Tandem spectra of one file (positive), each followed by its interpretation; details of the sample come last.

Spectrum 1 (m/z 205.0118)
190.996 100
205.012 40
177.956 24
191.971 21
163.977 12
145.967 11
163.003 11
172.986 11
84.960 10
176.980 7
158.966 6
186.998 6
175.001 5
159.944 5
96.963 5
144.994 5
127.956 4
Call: Likely inorganic or metal-containing ion. Estimated probability 0.80. RT = 5.4 min

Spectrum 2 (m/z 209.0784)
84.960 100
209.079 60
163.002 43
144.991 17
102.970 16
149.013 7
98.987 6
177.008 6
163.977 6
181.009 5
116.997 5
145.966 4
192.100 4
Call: Best ion formula, uncertain: C9H14NaO4+. This spectrum alone may not be enough to confirm it. Some main peaks are unassigned, so the spectrum may be mixed. RT = 5.3 min

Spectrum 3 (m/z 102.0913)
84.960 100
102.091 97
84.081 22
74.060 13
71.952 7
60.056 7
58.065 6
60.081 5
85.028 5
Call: Best ion formula, uncertain: C5H12NO+. RT = 5.4 min

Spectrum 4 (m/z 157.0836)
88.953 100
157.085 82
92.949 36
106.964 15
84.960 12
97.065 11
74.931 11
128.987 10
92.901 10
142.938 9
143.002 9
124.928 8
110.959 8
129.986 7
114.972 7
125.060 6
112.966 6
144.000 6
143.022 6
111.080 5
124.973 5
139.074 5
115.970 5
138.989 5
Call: No confident formula. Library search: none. RT = 5.4 min

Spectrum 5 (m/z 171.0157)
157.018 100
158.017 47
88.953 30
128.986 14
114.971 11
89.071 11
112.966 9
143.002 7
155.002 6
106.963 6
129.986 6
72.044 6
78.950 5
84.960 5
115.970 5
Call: No confident formula. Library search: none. RT = 5.3 min

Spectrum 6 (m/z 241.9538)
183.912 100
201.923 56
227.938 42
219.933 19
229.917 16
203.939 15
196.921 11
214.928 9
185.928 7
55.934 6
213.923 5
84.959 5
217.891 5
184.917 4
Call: Likely inorganic or metal-containing ion. Estimated probability 0.80. RT = 5.3 min

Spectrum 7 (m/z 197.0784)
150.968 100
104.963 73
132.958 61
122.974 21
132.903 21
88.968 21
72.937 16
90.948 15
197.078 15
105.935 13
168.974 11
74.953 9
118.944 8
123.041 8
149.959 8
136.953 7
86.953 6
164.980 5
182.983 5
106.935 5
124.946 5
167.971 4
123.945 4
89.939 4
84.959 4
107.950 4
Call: Likely inorganic or metal-containing ion. Estimated probability 0.80. RT = 5.4 min

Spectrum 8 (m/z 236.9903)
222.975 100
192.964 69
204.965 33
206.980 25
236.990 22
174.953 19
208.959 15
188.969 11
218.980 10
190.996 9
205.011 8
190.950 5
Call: Likely inorganic or metal-containing ion. Estimated probability 0.80. RT = 5.4 min

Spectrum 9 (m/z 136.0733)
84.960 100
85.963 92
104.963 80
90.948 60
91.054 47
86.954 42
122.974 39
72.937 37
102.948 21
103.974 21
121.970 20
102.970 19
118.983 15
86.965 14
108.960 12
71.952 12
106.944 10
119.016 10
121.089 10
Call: Likely inorganic or metal-containing ion. Estimated probability 0.80. RT = 5.4 min

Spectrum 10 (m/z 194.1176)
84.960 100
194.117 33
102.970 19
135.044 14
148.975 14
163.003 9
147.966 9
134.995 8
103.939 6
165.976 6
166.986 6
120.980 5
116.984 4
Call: Best ion formula, uncertain: C11H16NO2+. This spectrum alone may not be enough to confirm it. Some main peaks are unassigned, so the spectrum may be mixed. RT = 5.4 min

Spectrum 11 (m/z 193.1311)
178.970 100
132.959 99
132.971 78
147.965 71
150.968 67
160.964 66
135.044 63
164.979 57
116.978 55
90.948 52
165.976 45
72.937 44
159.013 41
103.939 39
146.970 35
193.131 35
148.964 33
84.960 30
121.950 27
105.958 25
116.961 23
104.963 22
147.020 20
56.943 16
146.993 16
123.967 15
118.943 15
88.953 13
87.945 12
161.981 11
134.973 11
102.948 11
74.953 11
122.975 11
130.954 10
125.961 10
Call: Likely inorganic or metal-containing ion. Estimated probability 0.80. RT = 5.3 min

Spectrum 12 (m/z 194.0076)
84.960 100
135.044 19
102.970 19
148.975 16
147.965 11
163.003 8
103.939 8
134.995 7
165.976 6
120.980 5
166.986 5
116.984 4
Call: Likely inorganic or metal-containing ion. Estimated probability 0.80. RT = 5.3 min

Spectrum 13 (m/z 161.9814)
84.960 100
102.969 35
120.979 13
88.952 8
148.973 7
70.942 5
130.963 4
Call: Likely inorganic or metal-containing ion. Estimated probability 0.80. RT = 5.3 min

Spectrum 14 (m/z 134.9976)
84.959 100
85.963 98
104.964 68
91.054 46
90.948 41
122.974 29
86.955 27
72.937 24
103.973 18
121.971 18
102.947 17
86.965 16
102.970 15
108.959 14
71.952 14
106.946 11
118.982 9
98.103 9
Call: Likely inorganic or metal-containing ion. Estimated probability 0.80. RT = 5.4 min

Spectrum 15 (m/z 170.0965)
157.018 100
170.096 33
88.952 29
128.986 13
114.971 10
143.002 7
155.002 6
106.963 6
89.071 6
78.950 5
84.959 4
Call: Best ion formula, uncertain: C12H12N+. Some main peaks are unassigned, so the spectrum may be mixed. RT = 5.4 min

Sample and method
Species: Mus musculus
Instrument: Q Exactive HF
Sample: material: pancreatic islets
Project: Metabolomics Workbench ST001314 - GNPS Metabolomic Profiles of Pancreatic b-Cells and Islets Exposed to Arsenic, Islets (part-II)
